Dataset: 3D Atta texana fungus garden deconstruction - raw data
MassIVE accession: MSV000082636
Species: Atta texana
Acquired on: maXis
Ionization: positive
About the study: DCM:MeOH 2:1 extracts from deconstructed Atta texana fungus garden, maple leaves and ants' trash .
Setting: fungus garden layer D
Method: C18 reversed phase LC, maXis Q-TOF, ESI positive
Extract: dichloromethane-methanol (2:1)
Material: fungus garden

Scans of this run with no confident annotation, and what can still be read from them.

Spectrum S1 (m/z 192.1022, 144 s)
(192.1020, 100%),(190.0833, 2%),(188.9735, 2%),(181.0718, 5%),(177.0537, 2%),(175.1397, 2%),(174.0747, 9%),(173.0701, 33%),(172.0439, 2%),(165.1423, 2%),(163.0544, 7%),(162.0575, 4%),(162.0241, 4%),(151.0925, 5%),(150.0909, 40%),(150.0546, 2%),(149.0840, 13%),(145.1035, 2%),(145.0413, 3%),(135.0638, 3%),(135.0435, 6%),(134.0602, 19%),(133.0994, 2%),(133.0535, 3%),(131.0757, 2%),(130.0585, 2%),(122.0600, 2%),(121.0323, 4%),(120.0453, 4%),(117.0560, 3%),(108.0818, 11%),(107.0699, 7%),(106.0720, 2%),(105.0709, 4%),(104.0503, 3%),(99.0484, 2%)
Best ion formula, uncertain: C11H14NO2+. This scan alone may not settle the call.
Assigned peaks: 104.0503 C7H6N+; 120.0453 C7H6NO+; 122.0600 C7H8NO+; 134.0602 C8H8NO+; 135.0435 C8H7O2+; 149.0840 C9H11NO+•; 150.0546 C8H8NO2+; 150.0909 C9H12NO+; 192.1020 precursor

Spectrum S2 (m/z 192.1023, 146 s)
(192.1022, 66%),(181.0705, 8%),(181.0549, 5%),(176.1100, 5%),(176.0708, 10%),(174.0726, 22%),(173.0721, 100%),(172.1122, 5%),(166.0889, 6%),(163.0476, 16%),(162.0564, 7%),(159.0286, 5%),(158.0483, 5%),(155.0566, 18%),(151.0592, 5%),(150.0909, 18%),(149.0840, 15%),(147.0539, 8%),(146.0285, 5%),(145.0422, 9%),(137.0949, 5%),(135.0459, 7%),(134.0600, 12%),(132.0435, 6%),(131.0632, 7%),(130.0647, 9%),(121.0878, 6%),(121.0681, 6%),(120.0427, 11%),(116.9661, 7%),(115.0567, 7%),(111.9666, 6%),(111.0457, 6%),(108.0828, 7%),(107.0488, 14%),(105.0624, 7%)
Best ion formula, uncertain: C11H14NO2+. Much of the strong signal is not assigned to this ion.

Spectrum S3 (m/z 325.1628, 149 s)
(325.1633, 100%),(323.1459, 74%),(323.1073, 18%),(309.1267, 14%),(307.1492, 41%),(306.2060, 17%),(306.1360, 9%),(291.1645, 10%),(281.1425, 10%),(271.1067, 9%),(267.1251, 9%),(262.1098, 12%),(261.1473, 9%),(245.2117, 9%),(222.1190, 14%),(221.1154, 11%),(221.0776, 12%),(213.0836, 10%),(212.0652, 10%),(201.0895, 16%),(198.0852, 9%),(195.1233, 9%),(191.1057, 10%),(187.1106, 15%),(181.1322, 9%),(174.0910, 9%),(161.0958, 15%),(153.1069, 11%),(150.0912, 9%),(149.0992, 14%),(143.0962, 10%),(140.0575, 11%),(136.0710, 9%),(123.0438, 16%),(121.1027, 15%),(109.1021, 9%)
Best ion formula, uncertain: C15H26NaO6+. This scan alone may not settle the call.

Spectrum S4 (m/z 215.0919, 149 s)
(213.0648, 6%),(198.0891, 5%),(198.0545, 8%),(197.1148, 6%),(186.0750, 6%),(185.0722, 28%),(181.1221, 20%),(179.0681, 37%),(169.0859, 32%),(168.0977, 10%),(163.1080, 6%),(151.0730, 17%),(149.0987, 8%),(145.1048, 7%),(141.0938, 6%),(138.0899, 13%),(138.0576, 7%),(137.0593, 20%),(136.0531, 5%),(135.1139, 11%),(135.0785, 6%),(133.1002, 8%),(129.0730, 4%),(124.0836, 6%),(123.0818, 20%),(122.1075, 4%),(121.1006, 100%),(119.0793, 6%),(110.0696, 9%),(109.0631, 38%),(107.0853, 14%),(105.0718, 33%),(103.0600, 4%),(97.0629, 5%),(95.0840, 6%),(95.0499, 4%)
Best ion formula, uncertain: C10H15O5+. This scan alone may not settle the call.

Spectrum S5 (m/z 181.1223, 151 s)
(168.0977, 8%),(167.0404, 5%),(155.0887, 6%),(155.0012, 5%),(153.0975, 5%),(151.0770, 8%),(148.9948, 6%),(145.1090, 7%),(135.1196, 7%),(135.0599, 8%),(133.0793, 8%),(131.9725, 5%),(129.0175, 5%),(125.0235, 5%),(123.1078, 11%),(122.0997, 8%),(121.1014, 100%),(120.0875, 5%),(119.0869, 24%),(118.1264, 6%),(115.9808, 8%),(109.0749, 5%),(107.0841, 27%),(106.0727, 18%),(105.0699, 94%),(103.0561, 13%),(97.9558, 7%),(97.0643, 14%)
The ion is C11H17O2+. This scan alone may not settle the call.
Assigned peaks: 97.0643 C6H9O+; 105.0699 C8H9+; 121.1014 C9H13+

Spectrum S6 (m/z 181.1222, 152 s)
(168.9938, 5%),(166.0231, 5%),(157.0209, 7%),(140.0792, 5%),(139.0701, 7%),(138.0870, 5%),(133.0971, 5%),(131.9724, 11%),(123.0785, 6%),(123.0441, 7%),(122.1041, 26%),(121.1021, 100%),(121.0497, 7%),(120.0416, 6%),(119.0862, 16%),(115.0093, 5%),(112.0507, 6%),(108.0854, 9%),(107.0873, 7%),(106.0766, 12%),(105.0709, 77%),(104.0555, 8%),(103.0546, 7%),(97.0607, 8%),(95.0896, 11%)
The ion is C11H17O2+. This scan alone may not settle the call.

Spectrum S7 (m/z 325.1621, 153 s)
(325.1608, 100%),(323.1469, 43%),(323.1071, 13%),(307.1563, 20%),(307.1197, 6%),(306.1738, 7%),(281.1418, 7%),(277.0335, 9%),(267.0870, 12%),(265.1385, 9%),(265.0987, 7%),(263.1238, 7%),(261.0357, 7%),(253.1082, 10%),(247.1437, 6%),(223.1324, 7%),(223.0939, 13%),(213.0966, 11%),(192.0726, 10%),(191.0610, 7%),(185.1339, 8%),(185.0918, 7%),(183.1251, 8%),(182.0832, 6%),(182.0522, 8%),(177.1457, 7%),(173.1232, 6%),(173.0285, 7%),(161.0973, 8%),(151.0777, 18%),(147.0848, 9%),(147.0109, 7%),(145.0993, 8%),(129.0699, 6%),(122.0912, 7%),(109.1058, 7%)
Best ion formula, uncertain: C15H26NaO6+. This scan alone may not settle the call.

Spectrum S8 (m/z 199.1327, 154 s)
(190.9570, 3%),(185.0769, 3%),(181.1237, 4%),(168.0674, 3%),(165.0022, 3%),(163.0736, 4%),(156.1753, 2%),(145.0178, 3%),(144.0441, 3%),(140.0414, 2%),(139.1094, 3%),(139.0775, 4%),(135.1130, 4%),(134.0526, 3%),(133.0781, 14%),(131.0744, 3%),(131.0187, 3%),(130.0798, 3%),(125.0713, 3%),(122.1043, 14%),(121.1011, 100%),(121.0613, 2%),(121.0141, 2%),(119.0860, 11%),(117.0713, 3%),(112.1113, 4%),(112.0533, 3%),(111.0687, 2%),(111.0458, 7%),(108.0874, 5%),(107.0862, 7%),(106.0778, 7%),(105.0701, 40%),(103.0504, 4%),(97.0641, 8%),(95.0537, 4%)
The ion is C11H19O3+. This scan alone may not settle the call.
Assigned peaks: 97.0641 C6H9O+; 105.0701 C8H9+; 107.0862 C8H11+; 119.0860 C9H11+; 121.1011 C9H13+
